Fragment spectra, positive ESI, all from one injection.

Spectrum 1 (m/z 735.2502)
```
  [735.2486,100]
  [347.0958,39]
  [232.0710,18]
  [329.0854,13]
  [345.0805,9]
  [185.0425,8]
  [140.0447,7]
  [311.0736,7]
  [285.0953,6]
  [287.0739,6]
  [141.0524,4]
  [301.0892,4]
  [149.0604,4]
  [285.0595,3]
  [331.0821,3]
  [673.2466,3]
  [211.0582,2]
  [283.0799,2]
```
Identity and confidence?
Ranked ion formulas (unconfirmed): C33H44NaO17+ (97% of fragment height). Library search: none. Elutes at 527 s.

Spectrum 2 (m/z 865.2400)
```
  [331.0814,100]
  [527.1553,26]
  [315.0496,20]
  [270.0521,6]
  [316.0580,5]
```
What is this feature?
Tentative composition C39H45O22+. Estimated probability 0.64. Elutes at 542 s.
Assigned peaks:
m/z 527.1553 C27H27O11+
m/z 331.0814 C17H15O7+
m/z 315.0496 C16H11O7+

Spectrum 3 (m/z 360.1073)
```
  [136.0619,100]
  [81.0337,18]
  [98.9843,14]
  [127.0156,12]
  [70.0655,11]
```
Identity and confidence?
Tentatively CCOP(=O)(O)OCC1OC(n2cnc3c(N)ncnc32)CC1O or a related isomer (C12H18N5O6P, [M+H]+). Likely class: Purine nucleotides. Estimated probability 0.51. Elutes at 548 s.
Structure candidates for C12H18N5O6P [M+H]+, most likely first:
23% CCOP(=O)(O)OCC1OC(n2cnc3c(N)ncnc32)CC1O
15% CCOP(=O)(O)OC1CC(n2cnc3c(N)ncnc32)OC1CO
62% not listed
Assigned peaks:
m/z 136.0619 C5H6N5+
m/z 127.0156 C2H8O4P+
m/z 98.9843 H4O4P+
m/z 81.0337 C5H5O+
m/z 70.0655 C4H8N+

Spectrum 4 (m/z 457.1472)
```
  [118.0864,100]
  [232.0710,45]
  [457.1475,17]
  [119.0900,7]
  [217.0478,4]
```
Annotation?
The ion is C22H26NaO9+. A better scan would help confirm this. Some main peaks are unassigned, so the spectrum may be mixed. Elutes at 550 s.

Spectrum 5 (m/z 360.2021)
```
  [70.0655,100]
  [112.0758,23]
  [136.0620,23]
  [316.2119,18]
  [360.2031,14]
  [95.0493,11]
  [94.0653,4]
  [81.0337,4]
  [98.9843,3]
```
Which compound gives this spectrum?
Mass differences fit CO2 to 316.2119. Ranked ion formulas (unconfirmed): C17H30NO7+ (78% of fragment height). If C17H30NO7+: peaks explained: 316.2119 C16H30NO5+, 95.0493 C6H7O+. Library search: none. Elutes at 543 s.

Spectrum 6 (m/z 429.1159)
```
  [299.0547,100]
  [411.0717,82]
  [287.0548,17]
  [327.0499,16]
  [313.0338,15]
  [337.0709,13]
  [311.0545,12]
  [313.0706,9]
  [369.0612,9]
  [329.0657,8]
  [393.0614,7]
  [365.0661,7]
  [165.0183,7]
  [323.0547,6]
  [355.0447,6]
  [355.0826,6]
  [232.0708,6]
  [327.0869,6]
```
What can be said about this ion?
Tentative composition C22H21O9+. Possibly formed in the source. Estimated probability 0.75. Elutes at 540 s.
Assigned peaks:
m/z 369.0612 C19H13O8+ loss of C3H8O
m/z 365.0661 C20H13O7+ loss of C2H8O2
m/z 355.0826 C19H15O7+ loss of C3H6O2
m/z 355.0447 C18H11O8+ loss of C4H10O
m/z 337.0709 C19H13O6+ loss of C3H8O3
m/z 329.0657 C17H13O7+
m/z 327.0869 C18H15O6+
m/z 327.0499 C17H11O7+
m/z 323.0547 C18H11O6+
m/z 313.0706 C17H13O6+
m/z 313.0338 C16H9O7+
m/z 311.0545 C17H11O6+
m/z 299.0547 C16H11O6+
m/z 287.0548 C15H11O6+
m/z 165.0183 C8H5O4+

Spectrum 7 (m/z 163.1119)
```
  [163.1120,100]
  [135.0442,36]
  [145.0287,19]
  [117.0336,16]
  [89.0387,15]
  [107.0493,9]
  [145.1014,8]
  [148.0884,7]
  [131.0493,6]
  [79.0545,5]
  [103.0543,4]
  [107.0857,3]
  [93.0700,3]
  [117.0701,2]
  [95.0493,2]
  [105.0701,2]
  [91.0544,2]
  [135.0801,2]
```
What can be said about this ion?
The ion is C11H15O+. Elutes at 532 s.

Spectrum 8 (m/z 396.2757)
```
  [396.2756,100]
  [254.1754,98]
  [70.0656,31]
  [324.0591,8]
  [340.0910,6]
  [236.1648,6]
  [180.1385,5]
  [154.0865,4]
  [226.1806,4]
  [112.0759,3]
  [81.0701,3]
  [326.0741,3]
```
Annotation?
Tentative composition C22H38NO5+. Estimated probability 0.51. Elutes at 529 s.
Assigned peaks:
m/z 396.2756 C22H38NO5+ (precursor)
m/z 254.1754 C14H24NO3+
m/z 236.1648 C14H22NO2+
m/z 180.1385 C11H18NO+
m/z 154.0865 C8H12NO2+
m/z 70.0656 C4H8N+

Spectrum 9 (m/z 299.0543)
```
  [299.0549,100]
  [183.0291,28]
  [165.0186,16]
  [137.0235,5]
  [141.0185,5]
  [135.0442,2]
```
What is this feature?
Tentative composition C16H11O6+. Estimated probability 0.67. Elutes at 525 s.
Assigned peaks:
m/z 299.0549 C16H11O6+ (precursor)
m/z 183.0291 C8H7O5+
m/z 165.0186 C8H5O4+
m/z 141.0185 C6H5O4+
m/z 137.0235 C7H5O3+
m/z 135.0442 C8H7O2+

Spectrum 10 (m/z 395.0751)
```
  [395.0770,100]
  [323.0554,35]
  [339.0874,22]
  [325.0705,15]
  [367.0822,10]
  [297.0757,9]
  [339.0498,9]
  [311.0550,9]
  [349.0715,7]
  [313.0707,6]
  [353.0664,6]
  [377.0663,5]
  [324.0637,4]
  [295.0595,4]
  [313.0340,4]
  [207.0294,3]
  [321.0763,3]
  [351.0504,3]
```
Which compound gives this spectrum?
Tentative composition C21H15O8+. Estimated probability 0.79. Elutes at 531 s.
Assigned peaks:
m/z 395.0770 C21H15O8+ (precursor)
m/z 377.0663 C21H13O7+ loss of H2O
m/z 367.0822 C20H15O7+ loss of CO
m/z 353.0664 C19H13O7+ loss of C2H2O
m/z 351.0504 C19H11O7+ loss of C2H4O
m/z 349.0715 C20H13O6+ loss of CH2O2
m/z 339.0874 C19H15O6+ loss of C2O2
m/z 339.0498 C18H11O7+ loss of C3H4O
m/z 325.0705 C18H13O6+ loss of C3H2O2
m/z 324.0637 C18H12O6+•
m/z 323.0554 C18H11O6+ loss of C3H4O2
m/z 321.0763 C19H13O5+ loss of C2H2O3
m/z 313.0707 C17H13O6+ loss of C4H2O2
m/z 313.0340 C16H9O7+ loss of C5H6O
m/z 311.0550 C17H11O6+ loss of C4H4O2
m/z 297.0757 C17H13O5+ loss of C4H2O3
m/z 295.0595 C17H11O5+
m/z 207.0294 C10H7O5+

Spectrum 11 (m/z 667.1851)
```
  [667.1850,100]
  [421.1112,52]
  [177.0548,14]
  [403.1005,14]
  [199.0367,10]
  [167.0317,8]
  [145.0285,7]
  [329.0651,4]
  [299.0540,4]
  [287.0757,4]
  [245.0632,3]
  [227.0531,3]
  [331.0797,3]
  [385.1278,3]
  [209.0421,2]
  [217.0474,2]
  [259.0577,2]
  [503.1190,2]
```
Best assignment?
Tentatively COc1cc(C=CC(=O)OC2C(O)C(CO)OC2(COC(C)=O)OC2OC(COC(C)=O)C(O)C(O)C2OC(C)=O)ccc1O or a related isomer (C28H36O17, [M+Na]+). Likely class: Carboxylic acids and derivatives. Estimated probability 0.52. Elutes at 533 s.
Assigned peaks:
m/z 667.1850 C28H36NaO17+ (precursor)
m/z 421.1112 C18H22NaO10+
m/z 403.1005 C18H20NaO9+
m/z 331.0797 C15H16NaO7+
m/z 287.0757 C12H15O8+
m/z 245.0632 C8H14NaO7+
m/z 227.0531 C8H12NaO6+
m/z 217.0474 C10H10NaO4+
m/z 209.0421 C8H10NaO5+
m/z 199.0367 C10H8NaO3+
m/z 177.0548 C10H9O3+
m/z 167.0317 C6H8NaO4+
m/z 145.0285 C9H5O2+

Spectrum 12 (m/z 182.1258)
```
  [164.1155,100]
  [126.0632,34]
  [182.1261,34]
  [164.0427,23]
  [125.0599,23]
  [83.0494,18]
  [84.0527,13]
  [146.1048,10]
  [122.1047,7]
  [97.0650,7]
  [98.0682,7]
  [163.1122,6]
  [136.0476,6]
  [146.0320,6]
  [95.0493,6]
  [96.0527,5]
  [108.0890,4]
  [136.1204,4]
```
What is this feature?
The ion is C11H17O2+. The selected precursor is its M+1 isotope peak. Elutes at 517 s.

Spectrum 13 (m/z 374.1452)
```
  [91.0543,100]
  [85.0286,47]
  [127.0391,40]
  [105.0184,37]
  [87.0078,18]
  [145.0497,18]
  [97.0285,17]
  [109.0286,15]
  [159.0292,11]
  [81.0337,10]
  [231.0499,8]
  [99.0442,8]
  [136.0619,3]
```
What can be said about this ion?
Tentatively O=C(O)CC(=O)OCC1OC(OCc2ccccc2)C(O)C(O)C1O or a related isomer (C16H20O9, [M+NH4]+). Likely class: Organooxygen compounds. Estimated probability 0.56. Elutes at 555 s.
Structure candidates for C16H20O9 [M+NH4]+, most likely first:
56% O=C(O)CC(=O)OCC1OC(OCc2ccccc2)C(O)C(O)C1O
44% not listed
Assigned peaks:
m/z 231.0499 C9H11O7+
m/z 159.0292 C6H7O5+
m/z 145.0497 C6H9O4+
m/z 127.0391 C6H7O3+
m/z 109.0286 C6H5O2+
m/z 105.0184 C3H5O4+
m/z 99.0442 C5H7O2+
m/z 97.0285 C5H5O2+
m/z 91.0543 C7H7+
m/z 87.0078 C3H3O3+
m/z 85.0286 C4H5O2+
m/z 81.0337 C5H5O+

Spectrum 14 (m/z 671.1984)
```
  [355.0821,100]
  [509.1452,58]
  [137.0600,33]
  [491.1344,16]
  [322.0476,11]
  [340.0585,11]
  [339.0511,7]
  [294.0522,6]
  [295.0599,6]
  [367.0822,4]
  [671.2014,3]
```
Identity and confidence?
Likely formula C33H34O15 ([M+H]+, ion C33H35O15+). Estimated probability 0.86. Elutes at 523 s.
Assigned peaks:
m/z 671.2014 C33H35O15+ (precursor)
m/z 509.1452 C27H25O10+
m/z 491.1344 C27H23O9+
m/z 367.0822 C20H15O7+
m/z 355.0821 C19H15O7+
m/z 340.0585 C18H12O7+•
m/z 339.0511 C18H11O7+
m/z 322.0476 C18H10O6+•
m/z 295.0599 C17H11O5+
m/z 137.0600 C8H9O2+

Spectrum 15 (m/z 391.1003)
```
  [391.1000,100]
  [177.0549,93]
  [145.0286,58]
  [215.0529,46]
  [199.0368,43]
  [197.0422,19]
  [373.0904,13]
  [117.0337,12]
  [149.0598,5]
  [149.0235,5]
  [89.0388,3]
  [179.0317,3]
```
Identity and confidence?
[M+Na]+ of C17H20O9, probably 3-O-Feruloylquinic acid, COc1cc(C=CC(=O)OC2CC(O)(C(=O)O)CC(O)C2O)ccc1O. Likely class: Organooxygen compounds. Estimated probability 0.71. Elutes at 546 s.
Structure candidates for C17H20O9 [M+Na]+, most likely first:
71% 3-O-Feruloylquinic acid, COc1cc(C=CC(=O)OC2CC(O)(C(=O)O)CC(O)C2O)ccc1O
9% 4-Feruloylquinic acid, COc1cc(C=CC(=O)OC2C(O)CC(O)(C(=O)O)CC2O)ccc1O
20% not listed
Assigned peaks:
m/z 391.1000 C17H20NaO9+ (precursor)
m/z 373.0904 C17H18NaO8+ loss of H2O
m/z 215.0529 C7H12NaO6+
m/z 199.0368 C10H8NaO3+
m/z 197.0422 C7H10NaO5+
m/z 177.0549 C10H9O3+ feruloyl acylium
m/z 149.0598 C9H9O2+ (piece *C=Cc1ccc(O)c(OC)c1)
m/z 149.0235 C8H5O3+
m/z 145.0286 C9H5O2+
m/z 117.0337 C8H5O+

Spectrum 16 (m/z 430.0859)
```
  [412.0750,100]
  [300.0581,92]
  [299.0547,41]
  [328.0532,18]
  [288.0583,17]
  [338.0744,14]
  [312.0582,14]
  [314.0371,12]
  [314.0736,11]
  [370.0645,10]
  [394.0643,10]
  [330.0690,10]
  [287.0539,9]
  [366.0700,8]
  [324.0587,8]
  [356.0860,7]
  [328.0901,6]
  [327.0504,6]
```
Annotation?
Tentative composition C21H17O10+. The selected precursor is its M+1 isotope peak. Elutes at 541 s.

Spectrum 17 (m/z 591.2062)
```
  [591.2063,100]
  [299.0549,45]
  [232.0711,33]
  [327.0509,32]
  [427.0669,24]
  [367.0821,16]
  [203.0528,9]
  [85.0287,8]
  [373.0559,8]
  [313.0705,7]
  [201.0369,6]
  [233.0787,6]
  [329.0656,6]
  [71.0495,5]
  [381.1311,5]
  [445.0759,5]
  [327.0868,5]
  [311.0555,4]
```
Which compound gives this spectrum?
Likely formula C27H36O13 ([M+Na]+, ion C27H36NaO13+). A better scan would help confirm this. Estimated probability 0.72. Elutes at 518 s.
Assigned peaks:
m/z 591.2063 C27H36NaO13+ (precursor)
m/z 445.0759 C19H18NaO11+
m/z 381.1311 C20H22NaO6+
m/z 329.0656 C17H13O7+
m/z 327.0868 C18H15O6+
m/z 313.0705 C17H13O6+
m/z 311.0555 C17H11O6+
m/z 299.0549 C16H11O6+
m/z 233.0787 C11H14NaO4+
m/z 232.0711 C11H13NaO4+•
m/z 203.0528 C6H12NaO6+
m/z 201.0369 C6H10NaO6+
m/z 85.0287 C4H5O2+
m/z 71.0495 C4H7O+

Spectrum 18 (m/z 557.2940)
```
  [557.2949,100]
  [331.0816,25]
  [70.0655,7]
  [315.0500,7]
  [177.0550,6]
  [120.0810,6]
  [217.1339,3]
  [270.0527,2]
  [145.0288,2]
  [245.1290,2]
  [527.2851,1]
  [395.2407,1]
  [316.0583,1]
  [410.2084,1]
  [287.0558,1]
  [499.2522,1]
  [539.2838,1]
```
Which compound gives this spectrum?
Low-mass fragments fit 120.0810 C8H10N+, 70.0655 C4H8N+. No formula scored well. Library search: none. Elutes at 530 s.

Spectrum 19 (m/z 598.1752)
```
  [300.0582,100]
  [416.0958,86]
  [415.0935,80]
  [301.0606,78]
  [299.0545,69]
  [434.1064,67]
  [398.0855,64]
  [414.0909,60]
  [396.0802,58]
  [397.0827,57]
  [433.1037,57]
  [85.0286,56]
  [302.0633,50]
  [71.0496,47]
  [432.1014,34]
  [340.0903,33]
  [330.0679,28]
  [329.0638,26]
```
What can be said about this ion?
Low-mass fragments fit 85.0286 C4H5O2+, 71.0496 C4H7O+. No formula scored well. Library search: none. Elutes at 527 s.

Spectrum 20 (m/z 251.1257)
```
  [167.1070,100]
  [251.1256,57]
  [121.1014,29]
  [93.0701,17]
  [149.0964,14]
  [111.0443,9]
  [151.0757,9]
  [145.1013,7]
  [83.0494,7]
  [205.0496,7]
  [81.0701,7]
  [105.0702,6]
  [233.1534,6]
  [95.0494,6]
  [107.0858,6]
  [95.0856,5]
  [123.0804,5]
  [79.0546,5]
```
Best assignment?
Likely formula C12H20O4 ([M+Na]+, ion C12H20NaO4+). Estimated probability 0.70. Elutes at 549 s.
Assigned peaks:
m/z 251.1256 C12H20NaO4+ (precursor)
m/z 167.1070 C10H15O2+ loss of C2H5NaO2
m/z 151.0757 C9H11O2+
m/z 149.0964 C10H13O+
m/z 145.1013 C11H13+
m/z 123.0804 C8H11O+
m/z 121.1014 C9H13+
m/z 111.0443 C6H7O2+
m/z 107.0858 C8H11+
m/z 105.0702 C8H9+
m/z 95.0856 C7H11+
m/z 95.0494 C6H7O+
m/z 93.0701 C7H9+
m/z 83.0494 C5H7O+
m/z 81.0701 C6H9+
m/z 79.0546 C6H7+

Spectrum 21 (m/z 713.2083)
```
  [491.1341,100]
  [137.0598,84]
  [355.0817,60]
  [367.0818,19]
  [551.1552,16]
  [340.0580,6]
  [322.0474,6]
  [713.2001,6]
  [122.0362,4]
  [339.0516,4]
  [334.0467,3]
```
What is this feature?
Mass differences fit C6H10O5 to 551.1552. Ranked ion formulas (unconfirmed): C35H37O16+ (100% of fragment height). The first would be C35H36O16 as [M+H]+. If C35H37O16+: main product ions: 551.1552 C29H27O11+, 491.1341 C27H23O9+, 367.0818 C20H15O7+, 355.0817 C19H15O7+, 339.0516 C18H11O7+, 137.0598 C8H9O2+. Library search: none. Elutes at 554 s.

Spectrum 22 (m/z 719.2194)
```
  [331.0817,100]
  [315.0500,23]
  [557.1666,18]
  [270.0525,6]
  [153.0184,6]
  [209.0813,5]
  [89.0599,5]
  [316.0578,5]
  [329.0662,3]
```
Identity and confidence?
Tentative composition C34H39O17+. Estimated probability 0.81. Elutes at 522 s.
Assigned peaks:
m/z 557.1666 C28H29O12+
m/z 331.0817 C17H15O7+
m/z 315.0500 C16H11O7+
m/z 209.0813 C11H13O4+
m/z 153.0184 C7H5O4+
m/z 89.0599 C4H9O2+

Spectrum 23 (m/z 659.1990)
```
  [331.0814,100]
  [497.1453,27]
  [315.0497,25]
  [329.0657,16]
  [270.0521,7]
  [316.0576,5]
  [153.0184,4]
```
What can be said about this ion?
Mass differences fit C6H10O5 to 497.1453. Ranked ion formulas (unconfirmed): C32H35O15+ (100% of fragment height). The first would be C32H34O15 as [M+H]+. If C32H35O15+: assigned ions: 497.1453 C26H25O10+, 331.0814 C17H15O7+, 329.0657 C17H13O7+, 315.0497 C16H11O7+. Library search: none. Elutes at 548 s.

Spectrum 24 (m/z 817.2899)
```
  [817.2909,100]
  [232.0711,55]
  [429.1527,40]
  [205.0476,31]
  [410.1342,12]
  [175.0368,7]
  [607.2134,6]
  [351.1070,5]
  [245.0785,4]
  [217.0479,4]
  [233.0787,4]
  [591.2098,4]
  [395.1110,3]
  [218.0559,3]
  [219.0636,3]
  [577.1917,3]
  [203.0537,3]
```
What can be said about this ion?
Likely formula C38H50O18 ([M+Na]+, ion C38H50NaO18+). Estimated probability 0.85. Elutes at 519 s.
Structure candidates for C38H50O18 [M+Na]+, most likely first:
12% COc1cc(C(O)C(CO)Oc2c(OC)cc(C(O)C(CO)Oc3c(OC)cc(C=CCO)cc3OC)cc2OC)ccc1OC1OC(CO)C(O)C(O)C1O (in silico)
88% not listed
Assigned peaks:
m/z 817.2909 C38H50NaO18+ (precursor)
m/z 607.2134 C31H36NaO11+
m/z 429.1527 C21H26NaO8+
m/z 410.1342 C21H23NaO7+•
m/z 395.1110 C20H20NaO7+
m/z 245.0785 C12H14NaO4+
m/z 233.0787 C11H14NaO4+
m/z 232.0711 C11H13NaO4+•
m/z 219.0636 C10H12NaO4+
m/z 217.0479 C10H10NaO4+
m/z 205.0476 C9H10NaO4+
m/z 203.0537 C6H12NaO6+
m/z 175.0368 C8H8NaO3+

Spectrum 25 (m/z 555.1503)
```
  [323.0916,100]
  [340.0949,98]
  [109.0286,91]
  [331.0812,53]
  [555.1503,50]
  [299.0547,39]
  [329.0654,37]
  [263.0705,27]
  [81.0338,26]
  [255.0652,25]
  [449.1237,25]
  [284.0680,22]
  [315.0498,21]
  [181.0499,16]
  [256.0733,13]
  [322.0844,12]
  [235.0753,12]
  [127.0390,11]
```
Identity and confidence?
Ranked ion formulas (unconfirmed): C28H27O12+ (100% of fragment height). The first would be C28H26O12 as [M+H]+. If C28H27O12+: assigned ions: 449.1237 C25H21O8+, 331.0812 C17H15O7+, 329.0654 C17H13O7+, 323.0916 C19H15O5+, 315.0498 C16H11O7+, 299.0547 C16H11O6+, 263.0705 C17H11O3+, 255.0652 C15H11O4+, 235.0753 C16H11O2+, 181.0499 C9H9O4+, 127.0390 C6H7O3+, 109.0286 C6H5O2+, 81.0338 C5H5O+. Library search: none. Elutes at 558 s.

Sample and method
Source given for the study: Solanum lycopersicum
Mass spectrometer: Q Exactive
Material: soil
Method: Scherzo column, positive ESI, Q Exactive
Extract: methanol-water (1:1)
Project: Tomato Endophyte Positive Mode
Tags: Tomato, Endophyte
